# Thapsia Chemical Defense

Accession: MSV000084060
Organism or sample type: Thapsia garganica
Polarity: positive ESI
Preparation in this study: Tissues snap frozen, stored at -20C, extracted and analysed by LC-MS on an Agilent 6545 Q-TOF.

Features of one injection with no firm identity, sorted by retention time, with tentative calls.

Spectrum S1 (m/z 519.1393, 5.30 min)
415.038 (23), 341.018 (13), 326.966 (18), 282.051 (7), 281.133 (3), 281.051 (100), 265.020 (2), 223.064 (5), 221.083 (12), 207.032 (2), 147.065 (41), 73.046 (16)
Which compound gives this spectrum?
Reads as siloxane background ion.

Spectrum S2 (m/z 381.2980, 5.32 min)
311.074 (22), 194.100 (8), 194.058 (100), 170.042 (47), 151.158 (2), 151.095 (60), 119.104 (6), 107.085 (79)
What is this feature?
Composition C21H42NaO4+; not identified further. This ion alone may not settle the call.

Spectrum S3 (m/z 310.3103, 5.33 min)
266.283 (9, C18H36N+), 109.100 (20, C8H13+), 107.084 (11, C8H11+), 97.099 (8), 97.064 (19, C6H9O+), 95.085 (18, C7H11+), 93.068 (7), 86.059 (4, C4H8NO+), 83.085 (27, C6H11+), 81.068 (5), 79.054 (9, C6H7+), 77.038 (9, C6H5+), 72.080 (15, C4H10N+), 72.045 (7, C3H6NO+), 71.085 (4, C5H11+), 69.069 (25, C5H9+), 67.092 (2), 67.053 (6), 57.069 (30, C4H9+), 57.033 (8, C3H5O+), 55.054 (100, C4H7+), 55.017 (9, C3H3O+), 44.049 (3), 44.012 (9, CH2NO+), 43.054 (100, C3H7+), 41.038 (41, C3H5+)
Annotation?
A weak lead: FA 20:1 amide, C20H39NO, [M+H]+.

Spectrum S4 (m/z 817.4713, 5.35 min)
817.469 (100, C43H70NaO13+ precursor), 772.465 (2), 771.464 (11, C42H68NaO11+), 759.428 (13), 719.396 (18), 715.435 (6), 714.429 (16), 713.418 (2), 707.360 (4), 704.402 (2), 703.400 (16), 675.401 (6), 674.398 (76), 673.386 (4, C36H58NaO10+), 664.374 (2), 663.369 (41), 662.359 (10), 635.367 (2), 634.367 (39), 633.360 (2), 619.342 (6), 550.274 (8), 519.289 (2)
Which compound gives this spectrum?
Ion formula probably C43H70NaO13+. This scan alone may not settle the call.

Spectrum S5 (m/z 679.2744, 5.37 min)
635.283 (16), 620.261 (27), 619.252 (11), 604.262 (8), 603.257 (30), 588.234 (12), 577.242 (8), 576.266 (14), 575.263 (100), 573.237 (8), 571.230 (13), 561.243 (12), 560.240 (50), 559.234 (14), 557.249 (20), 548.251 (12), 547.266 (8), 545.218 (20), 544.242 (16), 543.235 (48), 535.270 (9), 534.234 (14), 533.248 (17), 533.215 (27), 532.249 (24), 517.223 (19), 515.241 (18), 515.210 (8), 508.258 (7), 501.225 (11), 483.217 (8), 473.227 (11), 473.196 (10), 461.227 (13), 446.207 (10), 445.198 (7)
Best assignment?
Mass differences fit CO2 to 635.283, C2H4O2 to 619.252, C6H10O4 to 533.215, C6H10O5 to 517.223. No confident formula. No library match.

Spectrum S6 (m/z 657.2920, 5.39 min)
613.301 (8, C35H41N4O6+), 598.279 (7), 597.270 (18, C34H37N4O6+), 583.254 (9, C33H35N4O6+), 581.278 (20, C34H37N4O5+), 555.258 (12, C32H35N4O5+), 553.281 (24), 551.228 (9, C32H31N4O5+), 539.261 (14), 538.256 (34), 537.250 (100), 525.286 (16), 523.237 (12, C33H33NO5+•), 522.259 (10), 521.254 (26), 511.269 (33), 511.237 (8, C35H31N2O2+), 510.262 (27), 509.254 (26), 508.246 (24), 496.247 (12, C32H34NO4+), 495.269 (12), 495.238 (28, C30H31N4O3+), 494.268 (26, C33H36NO3+), 493.258 (19), 493.228 (8), 479.244 (17), 478.234 (8), 467.242 (7), 465.228 (11), 461.229 (10), 451.213 (9), 449.230 (7), 437.235 (7, C28H29N4O+), 424.224 (8), 423.217 (11)
Annotation?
C36H41N4O8+; most likely C36H40N4O8 as [M+H]+. No structure assigned.

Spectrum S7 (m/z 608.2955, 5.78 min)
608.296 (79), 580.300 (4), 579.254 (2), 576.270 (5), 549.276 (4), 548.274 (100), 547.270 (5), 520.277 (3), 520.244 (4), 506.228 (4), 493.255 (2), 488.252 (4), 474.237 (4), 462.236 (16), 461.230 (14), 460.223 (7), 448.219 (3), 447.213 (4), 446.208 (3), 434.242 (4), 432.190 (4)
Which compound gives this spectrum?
Ion formula probably C36H39N4O5+. The selected precursor is its M+1 isotope peak.

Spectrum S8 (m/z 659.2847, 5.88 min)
659.284 (92, C37H40N4NaO6+ precursor), 630.277 (6), 629.273 (44, C36H38N4NaO5+), 628.380 (3), 628.265 (100, C36H37N4NaO5+•), 627.256 (23, C36H36N4NaO5+), 605.274 (3), 599.262 (3), 597.246 (7), 596.237 (7), 595.229 (5), 585.246 (16), 581.216 (6), 573.247 (4), 567.234 (4), 545.256 (4), 543.232 (4), 542.228 (48), 541.222 (22), 540.208 (2), 528.209 (6), 527.204 (66), 524.217 (3), 523.211 (3), 510.201 (10), 509.193 (39), 483.214 (6), 482.208 (3)
Best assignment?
C37H40N4NaO6+; most likely C37H40N4O6 as [M+Na]+. No structure assigned.
Ranked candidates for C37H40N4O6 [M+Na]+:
0.19 C=CC1=C(C)C2=CC3=NC(=C(CC(=O)OC)C4=NC(=CC5=NC(=CC1=N2)C(C)=C5CC)C(C)=C4C(=O)OC)C(CCC(=O)OC)C3C
0.19 C=Cc1c2[nH]c(c1C)C=C1NC(=C3c4[nH]c(c(C)c4C(=O)C3C(=O)OC)C=c3[nH]c(c(C=O)c3CC)=C2)C(CCC(=O)OCC)C1C
0.62 something else

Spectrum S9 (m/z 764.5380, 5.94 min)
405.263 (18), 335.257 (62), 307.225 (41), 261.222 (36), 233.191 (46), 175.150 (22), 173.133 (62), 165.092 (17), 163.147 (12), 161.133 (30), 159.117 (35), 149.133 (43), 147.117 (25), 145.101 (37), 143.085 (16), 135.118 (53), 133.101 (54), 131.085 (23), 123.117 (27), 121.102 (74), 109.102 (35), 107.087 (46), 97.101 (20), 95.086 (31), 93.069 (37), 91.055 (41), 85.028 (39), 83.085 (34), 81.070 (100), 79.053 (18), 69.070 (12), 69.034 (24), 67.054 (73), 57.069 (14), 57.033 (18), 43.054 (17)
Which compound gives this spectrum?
By mass alone: 163.147 C12H19+, 161.133 C12H17+, 159.117 C12H15+, 149.133 C11H17+, 147.117 C11H15+, 145.101 C11H13+, 133.101 C10H13+, 131.085 C10H11+, 123.117 C9H15+, 121.102 C9H13+, 109.102 C8H13+, 97.101 C7H13+, 95.086 C7H11+, 93.069 C7H9+, 91.055 C7H7+, 85.028 C4H5O2+, 83.085 C6H11+, 81.070 C6H9+, 69.070 C5H9+, 67.054 C5H7+, 57.069 C4H9+, 57.033 C3H5O+, 43.054 C3H7+. No confident formula. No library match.

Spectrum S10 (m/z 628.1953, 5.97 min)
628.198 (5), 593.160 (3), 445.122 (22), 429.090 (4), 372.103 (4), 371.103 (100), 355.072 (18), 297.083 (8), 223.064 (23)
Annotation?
Reads as siloxane background ion.

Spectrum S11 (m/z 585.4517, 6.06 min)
493.407 (15), 421.295 (16, C25H41O5+), 369.305 (15), 299.236 (16, C21H31O+), 257.227 (24, C19H29+), 187.152 (17), 185.130 (24), 183.117 (24, C14H15+), 173.133 (21, C13H17+), 167.085 (18, C13H11+), 161.133 (22, C12H17+), 157.102 (23, C12H13+), 147.118 (36), 145.101 (33, C11H13+), 135.116 (69, C10H15+), 133.101 (35, C10H13+), 131.085 (48, C10H11+), 128.061 (15, C10H8+•), 121.102 (80, C9H13+), 119.085 (100, C9H11+), 118.074 (15), 117.069 (20, C9H9+), 109.101 (60, C8H13+), 105.069 (39, C8H9+), 97.101 (35, C7H13+), 95.085 (46, C7H11+), 93.070 (93, C7H9+), 91.054 (34, C7H7+), 85.067 (21), 81.069 (75, C6H9+), 79.054 (44, C6H7+), 69.069 (17, C5H9+), 67.054 (39, C5H7+), 57.034 (22, C3H5O+), 55.053 (19, C4H7+), 43.053 (25, C3H7+)
Best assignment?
Ion formula probably C37H61O5+. This scan alone may not settle the call.

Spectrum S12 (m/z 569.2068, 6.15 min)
569.205 (100, C30H34ClN2O7+ precursor), 497.382 (17), 471.507 (4), 453.349 (3), 453.312 (11), 225.092 (8, C12H16ClNO+•), 211.064 (3), 211.032 (30), 196.942 (6), 196.075 (3, C13H10NO+), 160.126 (7), 46.065 (58, C2H8N+), 45.032 (16, C2H5O+)
Annotation?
[M+H]+ of C30H33ClN2O7; best candidate, uncertain: CCC(=O)c1ccc(Cl)cc1-c1cc(=O)n(C(CCOC(C)(C)C)C(=O)Nc2ccc(C(=O)O)cc2)cc1OC. This scan alone may not settle the call.
Ranked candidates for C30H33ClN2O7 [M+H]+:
0.64 CCC(=O)c1ccc(Cl)cc1-c1cc(=O)n(C(CCOC(C)(C)C)C(=O)Nc2ccc(C(=O)O)cc2)cc1OC
0.36 something else

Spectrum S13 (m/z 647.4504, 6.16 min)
647.451 (100, C36H64NaO8+ precursor), 392.211 (1), 391.208 (17, C20H32NaO6+), 336.186 (2), 335.276 (1), 335.183 (36), 317.171 (1), 313.274 (4, C19H37O3+), 139.074 (1), 95.085 (1), 83.083 (1), 71.086 (2, C5H11+), 57.069 (2, C4H9+)
Identity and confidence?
C36H64NaO8+; most likely C36H64O8 as [M+Na]+. No structure assigned.

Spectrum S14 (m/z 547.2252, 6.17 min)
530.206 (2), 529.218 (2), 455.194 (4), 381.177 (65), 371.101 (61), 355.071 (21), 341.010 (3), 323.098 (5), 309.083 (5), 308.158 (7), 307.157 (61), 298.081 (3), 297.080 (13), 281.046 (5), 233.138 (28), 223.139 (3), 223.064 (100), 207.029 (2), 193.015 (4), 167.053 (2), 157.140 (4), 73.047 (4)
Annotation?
Tentative formulas, best first: C31H35N2O5S+, score 0.14. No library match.

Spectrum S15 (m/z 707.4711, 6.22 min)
707.473 (100, C38H68NaO10+ precursor), 384.243 (2), 383.339 (2), 383.241 (61), 325.238 (11, C19H33O4+), 269.212 (4, C16H29O3+), 205.196 (1), 95.086 (2), 83.084 (2)
What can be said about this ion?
Ion formula probably C38H68NaO10+. This ion alone may not settle the call.

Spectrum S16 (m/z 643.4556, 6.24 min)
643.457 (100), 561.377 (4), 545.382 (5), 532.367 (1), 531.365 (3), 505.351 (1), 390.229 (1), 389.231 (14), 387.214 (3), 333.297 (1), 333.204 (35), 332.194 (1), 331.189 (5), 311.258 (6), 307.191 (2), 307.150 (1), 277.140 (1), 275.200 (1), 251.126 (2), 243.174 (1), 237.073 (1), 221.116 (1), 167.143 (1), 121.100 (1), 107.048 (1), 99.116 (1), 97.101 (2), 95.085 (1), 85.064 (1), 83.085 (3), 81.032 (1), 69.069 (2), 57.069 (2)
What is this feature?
Tentative formulas, best first: C39H63O7+, score 0.62. The first would be C39H62O7 as [M+H]+. If C39H63O7+: assigned ions: 561.377 C33H53O7+, 545.382 C33H53O6+, 531.365 C32H51O6+, 389.231 C23H33O5+, 387.214 C23H31O5+, 333.204 C20H29O4+, 331.189 C20H27O4+, 311.258 C19H35O3+, 307.191 C18H27O4+, 251.126 C14H19O4+, 221.116 C13H17O3+, 97.101 C7H13+, 85.064 C5H9O+, 83.085 C6H11+, 69.069 C5H9+, 57.069 C4H9+. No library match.
